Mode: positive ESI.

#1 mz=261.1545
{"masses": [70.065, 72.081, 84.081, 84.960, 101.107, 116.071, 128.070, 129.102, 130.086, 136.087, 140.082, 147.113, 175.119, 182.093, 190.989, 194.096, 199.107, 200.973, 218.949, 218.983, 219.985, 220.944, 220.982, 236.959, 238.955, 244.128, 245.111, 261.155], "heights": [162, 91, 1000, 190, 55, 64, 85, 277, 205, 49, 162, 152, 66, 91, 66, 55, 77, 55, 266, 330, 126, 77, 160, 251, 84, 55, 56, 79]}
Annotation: By mass alone: 116.071 C5H10NO2+, 101.107 C5H13N2+, 84.081 C5H10N+, 72.081 C4H10N+, 70.065 C4H8N+. Often a marker: 84.081 (lysine or pipecolate immonium), 70.065 (proline immonium); isomers are possible. No confident formula. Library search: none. Observed at 14 s.

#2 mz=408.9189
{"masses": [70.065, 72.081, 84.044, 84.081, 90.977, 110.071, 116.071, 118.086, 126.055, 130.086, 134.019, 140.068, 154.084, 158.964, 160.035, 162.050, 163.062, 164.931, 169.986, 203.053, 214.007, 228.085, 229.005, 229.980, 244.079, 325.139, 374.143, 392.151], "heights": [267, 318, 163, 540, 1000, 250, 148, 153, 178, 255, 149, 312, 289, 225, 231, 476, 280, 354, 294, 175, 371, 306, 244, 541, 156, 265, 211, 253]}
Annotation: By mass alone: 118.086 C5H12NO2+, 116.071 C5H10NO2+, 84.081 C5H10N+, 84.044 C4H6NO+, 72.081 C4H10N+, 70.065 C4H8N+. Often a marker: 84.081 (lysine or pipecolate immonium), 84.044 (glutamate or glutamine fragment), 70.065 (proline immonium); isomers are possible. No confident formula. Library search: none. Observed at 17 s.

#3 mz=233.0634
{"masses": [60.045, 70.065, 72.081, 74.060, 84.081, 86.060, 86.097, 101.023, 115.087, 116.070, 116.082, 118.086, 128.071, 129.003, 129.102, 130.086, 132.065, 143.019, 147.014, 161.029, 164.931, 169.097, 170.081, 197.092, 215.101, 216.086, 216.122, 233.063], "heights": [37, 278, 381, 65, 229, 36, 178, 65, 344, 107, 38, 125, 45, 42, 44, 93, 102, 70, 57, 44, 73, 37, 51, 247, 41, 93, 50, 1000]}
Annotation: By mass alone: 86.060 C4H8NO+, 74.060 C3H8NO+, 70.065 C4H8N+, 60.045 C2H6NO+. Often a marker: 70.065 (proline immonium); isomers are possible. No confident formula. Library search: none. Observed at 17 s.

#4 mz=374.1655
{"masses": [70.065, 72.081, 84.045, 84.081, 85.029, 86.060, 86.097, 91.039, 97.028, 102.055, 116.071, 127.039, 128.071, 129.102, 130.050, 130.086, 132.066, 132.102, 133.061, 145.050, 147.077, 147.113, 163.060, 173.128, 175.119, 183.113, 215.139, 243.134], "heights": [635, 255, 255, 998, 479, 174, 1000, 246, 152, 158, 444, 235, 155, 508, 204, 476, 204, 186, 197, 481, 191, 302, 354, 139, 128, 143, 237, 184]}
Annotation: By mass alone: 132.066 C5H10NO3+, 130.050 C5H8NO3+, 116.071 C5H10NO2+, 102.055 C4H8NO2+, 91.039 C3H7O3+, 86.097 C5H12N+, 86.060 C4H8NO+, 85.029 C4H5O2+, 84.081 C5H10N+, 84.045 C4H6NO+, 72.081 C4H10N+, 70.065 C4H8N+. Often a marker: 86.097 (leucine or isoleucine immonium), 84.081 (lysine or pipecolate immonium), 84.045 (glutamate or glutamine fragment); isomers are possible. No confident formula. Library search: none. Observed at 22 s.

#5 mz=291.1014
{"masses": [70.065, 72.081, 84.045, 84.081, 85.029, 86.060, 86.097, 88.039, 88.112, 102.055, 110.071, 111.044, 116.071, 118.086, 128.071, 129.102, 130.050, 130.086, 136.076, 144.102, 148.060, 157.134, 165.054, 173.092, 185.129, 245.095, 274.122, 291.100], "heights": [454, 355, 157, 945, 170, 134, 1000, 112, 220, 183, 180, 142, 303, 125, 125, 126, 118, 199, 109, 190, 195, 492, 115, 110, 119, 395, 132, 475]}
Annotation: Neutral losses: CH2O2 to 245.095. Ranked ion formulas (unconfirmed): C11H19N2O5S+ (score 0.59, explains 92%). The first would be C11H18N2O5S as [M+H]+. Under C11H19N2O5S+: fragment formulas: 245.095 C10H17N2O3S+, 185.129 C9H17N2O2+, 173.092 C7H13N2O3+, 165.054 C9H9O3+, 157.134 C8H17N2O+, 148.060 C5H10NO4+, 144.102 C7H14NO2+, 136.076 C8H10NO+, 130.086 C6H12NO2+, 130.050 C5H8NO3+, 129.102 C6H13N2O+, 128.071 C6H10NO2+, 118.086 C5H12NO2+, 116.071 C5H10NO2+, 111.044 C6H7O2+, 102.055 C4H8NO2+, 88.112 C5H14N+, 88.039 C3H6NO2+, 86.097 C5H12N+, 86.060 C4H8NO+, 85.029 C4H5O2+, 84.081 C5H10N+, 84.045 C4H6NO+, 72.081 C4H10N+, 70.065 C4H8N+. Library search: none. Observed at 29 s.

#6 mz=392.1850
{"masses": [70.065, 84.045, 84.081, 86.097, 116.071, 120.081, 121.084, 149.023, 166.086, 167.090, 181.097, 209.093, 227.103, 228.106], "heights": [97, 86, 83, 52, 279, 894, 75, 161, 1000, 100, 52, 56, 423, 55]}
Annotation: By mass alone: 120.081 C8H10N+, 116.071 C5H10NO2+, 86.097 C5H12N+, 84.081 C5H10N+, 84.045 C4H6NO+, 70.065 C4H8N+. Often a marker: 120.081 (phenylalanine immonium); isomers are possible. Ranked ion formulas (unconfirmed): C16H30N3O6S+ (score 0.10, explains 100%). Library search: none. Observed at 34 s.

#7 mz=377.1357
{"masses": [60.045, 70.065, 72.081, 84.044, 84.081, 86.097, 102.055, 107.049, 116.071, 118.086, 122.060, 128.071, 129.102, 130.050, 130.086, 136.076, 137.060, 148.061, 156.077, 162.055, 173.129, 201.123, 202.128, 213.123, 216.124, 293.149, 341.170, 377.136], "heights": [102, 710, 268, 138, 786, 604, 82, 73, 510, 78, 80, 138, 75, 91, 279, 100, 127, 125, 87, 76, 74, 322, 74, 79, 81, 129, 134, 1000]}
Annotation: By mass alone: 130.050 C5H8NO3+, 118.086 C5H12NO2+, 116.071 C5H10NO2+, 102.055 C4H8NO2+, 86.097 C5H12N+, 84.081 C5H10N+, 84.044 C4H6NO+, 72.081 C4H10N+, 70.065 C4H8N+, 60.045 C2H6NO+. Often a marker: 86.097 (leucine or isoleucine immonium), 84.081 (lysine or pipecolate immonium), 84.044 (glutamate or glutamine fragment); isomers are possible. No confident formula. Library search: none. Observed at 41 s.

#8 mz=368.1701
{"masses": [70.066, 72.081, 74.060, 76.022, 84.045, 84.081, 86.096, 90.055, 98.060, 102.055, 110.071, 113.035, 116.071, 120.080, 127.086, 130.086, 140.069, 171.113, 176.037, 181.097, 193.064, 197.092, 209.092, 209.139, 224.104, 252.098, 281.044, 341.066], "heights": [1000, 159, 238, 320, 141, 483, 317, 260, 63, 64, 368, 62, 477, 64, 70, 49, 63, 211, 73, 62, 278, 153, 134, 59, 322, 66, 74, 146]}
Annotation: By mass alone: 116.071 C5H10NO2+, 102.055 C4H8NO2+, 90.055 C3H8NO2+, 86.096 C5H12N+, 84.081 C5H10N+, 84.045 C4H6NO+, 74.060 C3H8NO+, 72.081 C4H10N+, 70.066 C4H8N+. Often a marker: 86.096 (leucine or isoleucine immonium), 84.081 (lysine or pipecolate immonium), 70.066 (proline immonium); isomers are possible. No confident formula. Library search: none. Observed at 41 s.

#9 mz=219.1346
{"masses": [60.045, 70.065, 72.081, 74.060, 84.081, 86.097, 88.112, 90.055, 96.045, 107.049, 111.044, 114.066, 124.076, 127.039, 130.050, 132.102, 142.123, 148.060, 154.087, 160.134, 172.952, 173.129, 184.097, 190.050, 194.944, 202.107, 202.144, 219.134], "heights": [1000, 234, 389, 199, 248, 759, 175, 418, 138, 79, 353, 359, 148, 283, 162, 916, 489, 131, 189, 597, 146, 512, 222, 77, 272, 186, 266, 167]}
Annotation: Tentatively Serylleucine, CC(C)CC(NC(=O)C(N)CO)C(=O)O or a related isomer (C9H18N2O4, [M+H]+). Observed at 45 s.
Fragment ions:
60.045 C2H6NO+ (loss of C7H13NO3)
70.065 C4H8N+ (loss of C5H11NO4)
72.081 C4H10N+ (loss of C5H9NO4)
74.060 C3H8NO+ (loss of C6H11NO3)
84.081 C5H10N+ (loss of C4H9NO4)
86.097 C5H12N+ (loss of C4H7NO4)
88.112 C5H14N+ (loss of C4H5NO4)
90.055 C3H8NO2+ (loss of C6H11NO2)
96.045 C5H6NO+ (loss of C4H13NO3)
107.049 C7H7O+ (loss of C2H12N2O3)
111.044 C6H7O2+ (loss of C3H12N2O2)
124.076 C7H10NO+ (loss of C2H9NO3)
127.039 C6H7O3+ (loss of C3H12N2O)
130.050 C5H8NO3+ (loss of C4H11NO)
132.102 C6H14NO2+ (loss of C3H5NO2)
142.123 C8H16NO+ (loss of CH3NO3)
148.060 C5H10NO4+ (loss of C4H9N)
154.087 C8H12NO2+ (loss of CH7NO2)
160.134 C8H18NO2+ (loss of CHNO2)
173.129 C8H17N2O2+ (loss of CH2O2)
184.097 C9H14NO3+ (loss of H2O + NH3)
202.107 C9H16NO4+ (loss of NH3)
219.134 C9H19N2O4+ precursor
Candidates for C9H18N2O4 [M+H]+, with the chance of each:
Serylleucine, CC(C)CC(NC(=O)C(N)CO)C(=O)O (0.41)
Ser-Ile, CCC(C)C(NC(=O)C(N)CO)C(=O)O (0.13)
none of these (0.46)

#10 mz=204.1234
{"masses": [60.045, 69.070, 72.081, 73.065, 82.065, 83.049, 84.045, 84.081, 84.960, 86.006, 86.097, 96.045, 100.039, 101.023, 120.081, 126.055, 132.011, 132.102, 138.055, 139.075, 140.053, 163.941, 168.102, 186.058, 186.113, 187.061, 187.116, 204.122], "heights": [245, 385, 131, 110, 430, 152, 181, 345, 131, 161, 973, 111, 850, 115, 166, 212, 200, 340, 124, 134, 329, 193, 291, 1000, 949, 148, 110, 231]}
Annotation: The ion is C9H18NO4+. Observed at 47 s.
Fragment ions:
60.045 C2H6NO+ (loss of C7H12O3)
69.070 C5H9+ (loss of C4H9NO4)
72.081 C4H10N+ (loss of C5H8O4)
73.065 C4H9O+ (loss of C5H9NO3)
82.065 C5H8N+ (loss of C4H10O4)
83.049 C5H7O+ (loss of C4H11NO3)
84.045 C4H6NO+ (loss of C5H12O3)
84.081 C5H10N+ (loss of C4H8O4)
86.097 C5H12N+ (loss of C4H6O4)
96.045 C5H6NO+ (loss of C4H12O3)
100.039 C4H6NO2+ (loss of C5H12O2)
101.023 C4H5O3+ (loss of C5H13NO)
120.081 C8H10N+ (loss of CH8O4)
126.055 C6H8NO2+ (loss of C3H10O2)
132.102 C6H14NO2+ (loss of C3H4O2)
138.055 C7H8NO2+ (loss of C2H10O2)
139.075 C8H11O2+ (loss of CH7NO2)
168.102 C9H14NO2+ (loss of 2 H2O)
186.113 C9H16NO3+ (loss of H2O)
204.122 C9H18NO4+ precursor

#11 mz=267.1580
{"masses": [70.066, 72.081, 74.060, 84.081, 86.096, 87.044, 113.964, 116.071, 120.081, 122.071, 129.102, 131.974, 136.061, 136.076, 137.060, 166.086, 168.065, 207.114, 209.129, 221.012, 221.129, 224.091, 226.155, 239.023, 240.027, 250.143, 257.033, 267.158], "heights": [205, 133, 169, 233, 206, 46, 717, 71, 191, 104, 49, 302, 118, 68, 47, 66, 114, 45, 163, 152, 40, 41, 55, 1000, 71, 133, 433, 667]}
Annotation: By mass alone: 120.081 C8H10N+, 116.071 C5H10NO2+, 86.096 C5H12N+, 84.081 C5H10N+, 74.060 C3H8NO+, 72.081 C4H10N+, 70.066 C4H8N+. Often a marker: 120.081 (phenylalanine immonium), 86.096 (leucine or isoleucine immonium), 84.081 (lysine or pipecolate immonium); isomers are possible. No confident formula. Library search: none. Observed at 82 s.

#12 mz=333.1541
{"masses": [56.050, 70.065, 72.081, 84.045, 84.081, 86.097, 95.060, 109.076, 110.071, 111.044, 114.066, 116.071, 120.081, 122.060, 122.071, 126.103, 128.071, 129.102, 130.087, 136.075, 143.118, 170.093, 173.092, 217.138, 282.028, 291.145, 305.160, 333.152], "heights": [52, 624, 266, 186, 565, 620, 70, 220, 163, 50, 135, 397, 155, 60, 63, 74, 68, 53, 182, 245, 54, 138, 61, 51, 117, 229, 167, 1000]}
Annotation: Neutral losses: CO to 305.160, C2H2O to 291.145. By mass alone: 120.081 C8H10N+, 116.071 C5H10NO2+, 109.076 C6H9N2+, 95.060 C5H7N2+, 86.097 C5H12N+, 84.081 C5H10N+, 84.045 C4H6NO+, 72.081 C4H10N+, 70.065 C4H8N+, 56.050 C3H6N+. Often a marker: 120.081 (phenylalanine immonium), 86.097 (leucine or isoleucine immonium), 84.081 (lysine or pipecolate immonium); isomers are possible. No confident formula. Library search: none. Observed at 91 s.

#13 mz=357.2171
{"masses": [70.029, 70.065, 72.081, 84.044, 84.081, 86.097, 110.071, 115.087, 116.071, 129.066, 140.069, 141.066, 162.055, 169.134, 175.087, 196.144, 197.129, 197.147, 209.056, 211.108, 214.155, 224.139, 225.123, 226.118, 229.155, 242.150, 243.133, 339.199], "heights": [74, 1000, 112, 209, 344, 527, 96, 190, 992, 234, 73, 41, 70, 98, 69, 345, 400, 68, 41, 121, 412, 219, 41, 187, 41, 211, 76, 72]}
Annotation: By mass alone: 116.071 C5H10NO2+, 115.087 C5H11N2O+, 86.097 C5H12N+, 84.081 C5H10N+, 84.044 C4H6NO+, 72.081 C4H10N+, 70.065 C4H8N+, 70.029 C3H4NO+. Often a marker: 86.097 (leucine or isoleucine immonium), 84.081 (lysine or pipecolate immonium), 84.044 (glutamate or glutamine fragment); isomers are possible. No confident formula. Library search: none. Observed at 95 s.

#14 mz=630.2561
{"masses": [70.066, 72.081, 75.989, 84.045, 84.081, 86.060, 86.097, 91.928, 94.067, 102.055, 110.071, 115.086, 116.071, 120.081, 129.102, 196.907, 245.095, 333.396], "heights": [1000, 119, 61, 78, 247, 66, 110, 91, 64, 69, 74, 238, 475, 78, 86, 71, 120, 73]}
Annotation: By mass alone: 120.081 C8H10N+, 116.071 C5H10NO2+, 115.086 C5H11N2O+, 102.055 C4H8NO2+, 86.097 C5H12N+, 86.060 C4H8NO+, 84.081 C5H10N+, 84.045 C4H6NO+, 72.081 C4H10N+, 70.066 C4H8N+. Often a marker: 84.081 (lysine or pipecolate immonium), 70.066 (proline immonium); isomers are possible. No confident formula. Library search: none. Observed at 105 s.

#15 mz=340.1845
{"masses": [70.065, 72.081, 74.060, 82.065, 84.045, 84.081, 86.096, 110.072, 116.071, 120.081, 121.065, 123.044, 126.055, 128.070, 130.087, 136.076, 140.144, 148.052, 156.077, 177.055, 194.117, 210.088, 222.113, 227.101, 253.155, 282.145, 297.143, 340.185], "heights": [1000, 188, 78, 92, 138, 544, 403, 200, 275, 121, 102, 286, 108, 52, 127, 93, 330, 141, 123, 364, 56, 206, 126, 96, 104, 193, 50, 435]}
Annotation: By mass alone: 140.144 C9H18N+, 120.081 C8H10N+, 116.071 C5H10NO2+, 86.096 C5H12N+, 84.081 C5H10N+, 84.045 C4H6NO+, 82.065 C5H8N+, 74.060 C3H8NO+, 72.081 C4H10N+, 70.065 C4H8N+. Often a marker: 86.096 (leucine or isoleucine immonium), 84.081 (lysine or pipecolate immonium), 70.065 (proline immonium); isomers are possible. No confident formula. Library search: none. Observed at 108 s.

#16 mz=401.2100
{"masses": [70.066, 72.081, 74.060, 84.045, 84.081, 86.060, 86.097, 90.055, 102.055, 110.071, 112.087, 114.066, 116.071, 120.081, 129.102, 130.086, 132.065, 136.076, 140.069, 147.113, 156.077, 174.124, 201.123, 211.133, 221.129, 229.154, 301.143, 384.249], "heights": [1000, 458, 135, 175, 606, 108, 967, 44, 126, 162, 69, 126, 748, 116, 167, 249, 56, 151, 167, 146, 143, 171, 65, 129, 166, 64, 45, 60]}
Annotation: By mass alone: 132.065 C5H10NO3+, 120.081 C8H10N+, 116.071 C5H10NO2+, 102.055 C4H8NO2+, 86.097 C5H12N+, 86.060 C4H8NO+, 84.081 C5H10N+, 84.045 C4H6NO+, 74.060 C3H8NO+, 72.081 C4H10N+, 70.066 C4H8N+. Often a marker: 86.097 (leucine or isoleucine immonium), 84.081 (lysine or pipecolate immonium), 84.045 (glutamate or glutamine fragment); isomers are possible. No confident formula. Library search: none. Observed at 110 s.

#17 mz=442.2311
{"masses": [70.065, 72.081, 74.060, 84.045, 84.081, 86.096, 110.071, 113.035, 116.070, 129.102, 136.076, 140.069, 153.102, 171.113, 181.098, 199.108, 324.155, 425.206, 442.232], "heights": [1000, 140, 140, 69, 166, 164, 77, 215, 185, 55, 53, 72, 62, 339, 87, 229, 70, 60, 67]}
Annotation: By mass alone: 116.070 C5H10NO2+, 86.096 C5H12N+, 84.081 C5H10N+, 84.045 C4H6NO+, 74.060 C3H8NO+, 72.081 C4H10N+, 70.065 C4H8N+. Often a marker: 86.096 (leucine or isoleucine immonium), 84.081 (lysine or pipecolate immonium), 70.065 (proline immonium); isomers are possible. Ranked ion formulas (unconfirmed): C24H32N3O5+ (score 0.20, explains 96%). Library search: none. Observed at 110 s.

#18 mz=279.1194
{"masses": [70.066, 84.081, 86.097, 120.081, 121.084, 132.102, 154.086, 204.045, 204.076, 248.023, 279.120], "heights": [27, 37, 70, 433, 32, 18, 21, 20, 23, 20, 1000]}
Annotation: By mass alone: 86.097 C5H12N+, 84.081 C5H10N+, 70.066 C4H8N+. Often a marker: 86.097 (leucine or isoleucine immonium); isomers are possible. No confident formula. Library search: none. Observed at 121 s.

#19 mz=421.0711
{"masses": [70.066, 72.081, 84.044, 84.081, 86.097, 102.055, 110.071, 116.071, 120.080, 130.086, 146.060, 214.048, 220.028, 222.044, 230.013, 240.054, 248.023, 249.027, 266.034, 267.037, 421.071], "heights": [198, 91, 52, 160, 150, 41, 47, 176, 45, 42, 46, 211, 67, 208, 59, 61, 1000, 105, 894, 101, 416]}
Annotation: By mass alone: 116.071 C5H10NO2+, 86.097 C5H12N+, 84.081 C5H10N+, 84.044 C4H6NO+, 72.081 C4H10N+, 70.066 C4H8N+. Often a marker: 84.081 (lysine or pipecolate immonium), 70.066 (proline immonium); isomers are possible. Ranked ion formulas (unconfirmed): C18H17N2O8S+ (score 0.11, explains 97%). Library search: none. Observed at 123 s.

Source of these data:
Species: Mus musculus
Instrument: Q Exactive
Preparation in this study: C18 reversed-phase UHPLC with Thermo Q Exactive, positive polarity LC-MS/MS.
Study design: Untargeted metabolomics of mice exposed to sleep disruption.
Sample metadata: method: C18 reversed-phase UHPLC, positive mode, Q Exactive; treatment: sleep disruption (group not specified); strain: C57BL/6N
Title: ONR MouseStudy
